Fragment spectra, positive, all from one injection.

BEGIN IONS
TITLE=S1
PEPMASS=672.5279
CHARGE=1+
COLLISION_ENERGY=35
83.981 13
85.101 17 C6H13+
87.044 15 C4H7O2+
89.060 73 C4H9O2+
115.112 28 C7H15O+
117.091 16 C6H13O2+
121.134 13
133.086 51
173.154 100 C10H21O2+
174.157 45
177.112 26 C8H17O4+
203.163 13
230.073 14
259.265 13
351.657 14
374.225 16
415.214 17
460.285 17
499.500 15
614.601 16
END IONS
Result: Ion formula probably C34H74NO11+. (p = 0.51). Observed at 2.2 min.
Chance of each structure for C34H70O11 [M+NH4]+: CCCCCCCCCCCCCCOCCOCCOCCOCCOCCOCCOCCOCCOCCOCCO, p=21% | not listed, p=79%

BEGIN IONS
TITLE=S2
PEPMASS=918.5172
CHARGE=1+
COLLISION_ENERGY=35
102.056 1 C4H8NO2+
102.060 2
139.123 1 C8H15N2+
224.064 1 C7H11N3NaO4+
225.049 1 C7H10N2NaO5+
226.080 2 C7H13N3NaO4+
240.096 1
246.122 1 C11H17N3NaO2+
248.137 1 C11H19N3NaO2+
252.059 1 C8H11N3NaO5+
289.127 2 C12H18N4NaO3+
291.144 1
295.102 1
296.086 1 C10H15N3NaO6+
297.117 1
323.097 1
336.129 1
473.177 3
475.193 1
491.187 4
493.203 2
544.214 1
562.224 13
564.240 4
600.402 1
608.267 1
627.411 1
645.421 3
646.406 1
662.276 1 C27H41N7NaO11+
811.460 1
829.469 3
847.481 2
882.494 1
900.507 10 C43H71N7NaO12+
918.517 100 C43H73N7NaO13+ precursor
END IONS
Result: Tentatively Verucopeptin, CCC(C)CC(C)CC(C)C=C(C)C1OC(O)(C(C)(O)C(=O)NC2C(=O)N3NCCCC3C(=O)N(O)CC(=O)N(C)CC(=O)NCC(=O)N(C)CC(=O)OC2C(C)C)CCC1OC or a related isomer (C43H73N7O13, [M+Na]+). (p = 0.52). Observed at 2.2 min.
Chance of each structure for C43H73N7O13 [M+Na]+: Verucopeptin, CCC(C)CC(C)CC(C)C=C(C)C1OC(O)(C(C)(O)C(=O)NC2C(=O)N3NCCCC3C(=O)N(O)CC(=O)N(C)CC(=O)NCC(=O)N(C)CC(=O)OC2C(C)C)CCC1OC, p=41% | CCC(C)CC(C)CC(C)C=C(C)C(O)C(CCC(=O)C(C)(O)C(=O)N1C(=O)CN(C)C(=O)CNC(=O)CN(C)C(=O)CN(O)C(=O)C2CCCNN2C(=O)C1C(O)C(C)C)OC, p=8% | not listed, p=51%

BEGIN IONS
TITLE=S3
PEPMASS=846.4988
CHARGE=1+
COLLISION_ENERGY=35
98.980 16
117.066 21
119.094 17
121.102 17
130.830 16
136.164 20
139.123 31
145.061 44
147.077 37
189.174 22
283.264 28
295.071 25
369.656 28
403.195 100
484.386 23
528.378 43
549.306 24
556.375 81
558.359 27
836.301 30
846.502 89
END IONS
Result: By mass alone: 147.077 C5H11N2O3+, 145.061 C5H9N2O3+, 139.123 C8H15N2+, 121.102 C9H13+, 117.066 C4H9N2O2+. Observed at 2.2 min.

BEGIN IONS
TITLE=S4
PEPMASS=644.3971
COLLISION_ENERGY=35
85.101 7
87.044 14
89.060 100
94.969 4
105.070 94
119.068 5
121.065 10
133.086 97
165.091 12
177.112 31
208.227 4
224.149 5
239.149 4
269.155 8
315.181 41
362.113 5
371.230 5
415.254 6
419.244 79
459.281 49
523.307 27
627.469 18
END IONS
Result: By mass alone: 165.091 C10H13O2+, 121.065 C8H9O+, 105.070 C8H9+, 89.060 C4H9O2+, 87.044 C4H7O2+, 85.101 C6H13+. Commonly read as 89.060 (polyethylene glycol unit), though other structures fit. The spectrum may be mixed. Observed at 2.2 min.

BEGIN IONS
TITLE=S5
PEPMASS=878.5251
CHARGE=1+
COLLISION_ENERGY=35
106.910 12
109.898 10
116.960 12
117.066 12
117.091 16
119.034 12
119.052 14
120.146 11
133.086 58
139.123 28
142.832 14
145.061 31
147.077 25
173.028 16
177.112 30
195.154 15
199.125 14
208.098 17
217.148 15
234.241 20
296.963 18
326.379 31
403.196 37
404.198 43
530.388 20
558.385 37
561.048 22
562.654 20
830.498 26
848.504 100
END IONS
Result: By mass alone: 147.077 C5H11N2O3+, 145.061 C5H9N2O3+, 139.123 C8H15N2+, 119.034 C4H7O4+, 117.091 C6H13O2+, 117.066 C4H9N2O2+. Observed at 2.3 min.

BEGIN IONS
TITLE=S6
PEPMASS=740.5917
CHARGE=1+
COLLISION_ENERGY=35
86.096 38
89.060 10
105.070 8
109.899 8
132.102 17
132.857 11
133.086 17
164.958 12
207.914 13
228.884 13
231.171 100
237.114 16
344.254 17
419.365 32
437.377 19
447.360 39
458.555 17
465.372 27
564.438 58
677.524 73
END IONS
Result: By mass alone: 132.102 C6H14NO2+, 105.070 C8H9+, 89.060 C4H9O2+, 86.096 C5H12N+. Commonly read as 86.096 (leucine or isoleucine immonium), though other structures fit. Observed at 2.3 min.

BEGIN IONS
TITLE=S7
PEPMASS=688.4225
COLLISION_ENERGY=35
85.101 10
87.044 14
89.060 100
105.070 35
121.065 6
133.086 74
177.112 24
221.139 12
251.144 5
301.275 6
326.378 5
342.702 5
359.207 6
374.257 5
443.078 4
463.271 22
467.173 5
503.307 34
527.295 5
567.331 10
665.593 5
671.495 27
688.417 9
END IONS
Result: By mass alone: 121.065 C8H9O+, 105.070 C8H9+, 89.060 C4H9O2+, 87.044 C4H7O2+, 85.101 C6H13+. Commonly read as 89.060 (polyethylene glycol unit), though other structures fit. The spectrum may be mixed. Observed at 2.3 min.

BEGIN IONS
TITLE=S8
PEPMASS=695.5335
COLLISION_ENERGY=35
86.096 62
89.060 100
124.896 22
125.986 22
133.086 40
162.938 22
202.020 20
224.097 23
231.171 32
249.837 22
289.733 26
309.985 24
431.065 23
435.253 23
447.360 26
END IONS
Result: By mass alone: 89.060 C4H9O2+, 86.096 C5H12N+. Commonly read as 89.060 (polyethylene glycol unit), 86.096 (leucine or isoleucine immonium), though other structures fit. The spectrum may be mixed. Observed at 2.3 min.

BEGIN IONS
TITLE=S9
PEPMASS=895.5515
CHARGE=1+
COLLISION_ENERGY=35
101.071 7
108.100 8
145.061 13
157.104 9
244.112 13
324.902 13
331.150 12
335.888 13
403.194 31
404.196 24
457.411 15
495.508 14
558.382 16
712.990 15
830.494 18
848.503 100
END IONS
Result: Ion formula probably C43H75N8O12+. This ion alone may not settle the call. Observed at 2.3 min.

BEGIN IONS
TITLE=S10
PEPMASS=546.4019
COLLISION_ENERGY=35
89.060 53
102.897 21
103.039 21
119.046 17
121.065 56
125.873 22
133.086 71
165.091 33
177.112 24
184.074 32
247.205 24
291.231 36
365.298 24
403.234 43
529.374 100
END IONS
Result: Neutral losses: NH3 to 529.374. By mass alone: 165.091 C10H13O2+, 121.065 C8H9O+, 103.039 C4H7O3+, 89.060 C4H9O2+. Commonly read as 89.060 (polyethylene glycol unit), though other structures fit. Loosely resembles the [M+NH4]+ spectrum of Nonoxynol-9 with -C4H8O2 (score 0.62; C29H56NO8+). Observed at 2.3 min.

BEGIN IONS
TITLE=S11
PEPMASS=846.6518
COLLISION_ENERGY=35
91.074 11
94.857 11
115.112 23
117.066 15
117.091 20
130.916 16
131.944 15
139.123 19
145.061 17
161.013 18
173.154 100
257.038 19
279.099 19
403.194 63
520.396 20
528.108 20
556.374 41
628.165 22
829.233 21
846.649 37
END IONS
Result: By mass alone: 173.154 C10H21O2+, 145.061 C5H9N2O3+, 139.123 C8H15N2+, 117.091 C6H13O2+, 117.066 C4H9N2O2+, 115.112 C7H15O+. The spectrum may be mixed. Observed at 2.3 min.

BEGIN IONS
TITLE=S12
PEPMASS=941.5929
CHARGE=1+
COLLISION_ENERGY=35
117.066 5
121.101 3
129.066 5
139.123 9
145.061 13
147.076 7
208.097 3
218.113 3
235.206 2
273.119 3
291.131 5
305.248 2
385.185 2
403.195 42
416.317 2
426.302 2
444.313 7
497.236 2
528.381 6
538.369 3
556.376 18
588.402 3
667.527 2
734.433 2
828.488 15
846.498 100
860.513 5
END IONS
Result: By mass alone: 147.076 C5H11N2O3+, 145.061 C5H9N2O3+, 139.123 C8H15N2+. Observed at 2.3 min.

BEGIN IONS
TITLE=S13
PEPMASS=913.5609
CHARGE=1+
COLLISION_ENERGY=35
102.104 3
121.102 3
130.930 4
139.123 10 C8H15N2+
140.107 3
140.134 3
145.061 15 C5H9N2O3+
147.076 10 C5H11N2O3+
158.962 3
273.283 4
291.131 8
333.946 4
369.139 5
403.196 40
444.311 8
509.144 5
515.554 4 C37H71+
528.381 11
556.376 22 C32H50N3O5+
661.063 5
828.488 11 C42H66N7O10+
846.498 100 C42H68N7O11+
860.516 7 C43H70N7O11+
901.733 4
END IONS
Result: Likely formula C43H73N7O13 ([M+NH4]+, ion C43H77N8O13+). (p = 0.78). Observed at 2.3 min.
Chance of each structure for C43H73N7O13 [M+NH4]+: Verucopeptin, CCC(C)CC(C)CC(C)C=C(C)C1OC(O)(C(C)(O)C(=O)NC2C(=O)N3NCCCC3C(=O)N(O)CC(=O)N(C)CC(=O)NCC(=O)N(C)CC(=O)OC2C(C)C)CCC1OC, p=44% | CCC(C)CC(C)CC(C)C=C(C)C(O)C(CCC(=O)C(C)(O)C(=O)N1C(=O)CN(C)C(=O)CNC(=O)CN(C)C(=O)CN(O)C(=O)C2CCCNN2C(=O)C1C(O)C(C)C)OC, p=4% | not listed, p=52%

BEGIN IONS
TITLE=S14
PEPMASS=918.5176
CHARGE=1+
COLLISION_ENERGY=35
102.056 1 C4H8NO2+
102.060 2
169.058 1
210.061 1 C6H12NO7+
224.064 1 C7H11N3NaO4+
225.072 1
226.080 2 C7H13N3NaO4+
252.059 1 C8H11N3NaO5+
289.128 1
291.143 1
295.101 2 C10H16N4NaO5+
297.118 2
319.101 1
323.097 1
336.128 1
379.280 1
470.327 1
473.176 4
475.193 1
491.188 6
493.203 3
544.214 2
562.224 18
564.239 6
608.268 2
627.409 1
628.394 1
645.420 2
646.405 1
662.274 1 C27H41N7NaO11+
811.462 1 C42H63N6O10+
829.470 4
847.479 2 C40H68N6NaO12+
882.495 1
900.507 12 C43H71N7NaO12+
918.517 100 C43H73N7NaO13+ precursor
END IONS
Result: Tentatively Verucopeptin, CCC(C)CC(C)CC(C)C=C(C)C1OC(O)(C(C)(O)C(=O)NC2C(=O)N3NCCCC3C(=O)N(O)CC(=O)N(C)CC(=O)NCC(=O)N(C)CC(=O)OC2C(C)C)CCC1OC or a related isomer (C43H73N7O13, [M+Na]+). (p = 0.51). Observed at 2.3 min.
Chance of each structure for C43H73N7O13 [M+Na]+: Verucopeptin, CCC(C)CC(C)CC(C)C=C(C)C1OC(O)(C(C)(O)C(=O)NC2C(=O)N3NCCCC3C(=O)N(O)CC(=O)N(C)CC(=O)NCC(=O)N(C)CC(=O)OC2C(C)C)CCC1OC, p=41% | CCC(C)CC(C)CC(C)C=C(C)C(O)C(CCC(=O)C(C)(O)C(=O)N1C(=O)CN(C)C(=O)CNC(=O)CN(C)C(=O)CN(O)C(=O)C2CCCNN2C(=O)C1C(O)C(C)C)OC, p=8% | not listed, p=51%

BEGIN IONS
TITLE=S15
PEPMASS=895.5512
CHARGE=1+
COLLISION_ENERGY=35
104.950 4
115.858 4
117.066 7 C4H9N2O2+
122.032 4
123.120 4
138.035 5
139.123 14 C8H15N2+
145.061 26 C5H9N2O3+
147.076 20 C5H11N2O3+
154.012 5
167.009 6
172.951 6
176.100 6
225.911 6
229.079 5
274.814 7
291.130 13 C10H19N4O6+
305.771 6
315.950 6
317.266 6 C14H33N6O2+
366.999 6
377.331 6
403.195 49 C15H27N6O7+
408.442 7
495.527 6 C32H67N2O+
505.981 6
528.380 11 C31H50N3O4+
556.376 35 C32H50N3O5+
828.487 22 C42H66N7O10+
835.068 8
843.261 9
846.497 100 C42H68N7O11+
860.518 11
END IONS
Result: Ion formula probably C43H75N8O12+. This ion alone may not settle the call. (p = 0.77). Observed at 2.3 min.

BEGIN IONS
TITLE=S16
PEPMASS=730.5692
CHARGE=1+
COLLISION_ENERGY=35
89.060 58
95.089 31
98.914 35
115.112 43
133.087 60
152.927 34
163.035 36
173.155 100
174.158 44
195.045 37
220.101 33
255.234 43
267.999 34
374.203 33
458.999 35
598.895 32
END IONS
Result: Ion formula probably C37H80NO12+. A better scan would help confirm this. Observed at 2.3 min.

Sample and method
Source: Homo sapiens
Instrument: Obitrap ID-X Tribrid
Study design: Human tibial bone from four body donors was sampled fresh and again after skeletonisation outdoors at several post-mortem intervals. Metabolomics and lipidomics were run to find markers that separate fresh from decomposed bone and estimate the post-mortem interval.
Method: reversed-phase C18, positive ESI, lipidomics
Decomposition stage: Skeletonised
Clinical group: deceased body donor
Time: 219 days post-mortem
Material: tibial bone
Dataset: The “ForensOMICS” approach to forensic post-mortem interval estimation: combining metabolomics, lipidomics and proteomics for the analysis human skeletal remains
